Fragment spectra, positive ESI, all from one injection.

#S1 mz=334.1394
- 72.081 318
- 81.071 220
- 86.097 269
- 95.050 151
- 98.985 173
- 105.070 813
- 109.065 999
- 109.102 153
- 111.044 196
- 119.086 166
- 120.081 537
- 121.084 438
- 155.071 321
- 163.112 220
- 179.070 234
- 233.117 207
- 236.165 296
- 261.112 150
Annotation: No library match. Candidate ion formulas, none certain: C16H20N3O5+, score 0.60. The first would be C16H19N3O5 as [M+H]+. Assuming C16H20N3O5+: peaks explained: 233.117 C14H17O3+, 179.070 C10H11O3+, 163.112 C11H15O+, 155.071 C8H11O3+, 120.081 C8H10N+, 119.086 C9H11+, 111.044 C6H7O2+, 109.102 C8H13+, 109.065 C7H9O+, 105.070 C8H9+, 95.050 C6H7O+, 86.097 C5H12N+, 81.071 C6H9+, 72.081 C4H10N+. Observed at 8.9 min.

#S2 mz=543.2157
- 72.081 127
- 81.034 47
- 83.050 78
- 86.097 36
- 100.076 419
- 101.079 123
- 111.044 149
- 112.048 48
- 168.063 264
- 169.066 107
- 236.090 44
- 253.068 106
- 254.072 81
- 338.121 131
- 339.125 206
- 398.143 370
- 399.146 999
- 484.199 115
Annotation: C22H36N2NaO12+; most likely C22H36N2O12 as [M+Na]+. No structure assigned. This ion alone may not settle the call. Observed at 8.9 min.
Peak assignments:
  398.143 C16H25NNaO9+ (C6H11NO3 lost)
  338.121 C14H21NNaO7+
  253.068 C10H14NaO6+
  236.090 C10H15NNaO4+
  168.063 C6H11NNaO3+
  111.044 C6H7O2+
  100.076 C5H10NO+
  83.050 C5H7O+
  81.034 C5H5O+
  72.081 C4H10N+

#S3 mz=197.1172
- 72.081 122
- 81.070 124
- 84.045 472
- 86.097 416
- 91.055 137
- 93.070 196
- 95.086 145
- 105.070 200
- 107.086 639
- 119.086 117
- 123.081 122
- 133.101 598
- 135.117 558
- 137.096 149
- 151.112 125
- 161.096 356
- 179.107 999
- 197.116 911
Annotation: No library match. Formula: undetermined. Losses from the precursor: H2O to 179.107, 2 H2O to 161.096, C2H4O2 to 137.096, CH2O2 + H2O to 133.101. Low-mass fragments fit 151.112 C10H15O+, 137.096 C9H13O+, 135.117 C10H15+, 133.101 C10H13+, 123.081 C8H11O+, 119.086 C9H11+, 107.086 C8H11+, 105.070 C8H9+, 95.086 C7H11+, 93.070 C7H9+, 91.055 C7H7+, 86.097 C5H12N+, 81.070 C6H9+. Observed at 8.9 min.

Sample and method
The study covers: Fungi, Bacteria, Eukaryota
Preparation in this study: Sediment extracts analysed by UHPLC coupled to Q Exactive Orbitrap mass spectrometer.
Method: UHPLC Q Exactive Orbitrap
Material: ocean sediment
Project: Ocean Sediments
MassIVE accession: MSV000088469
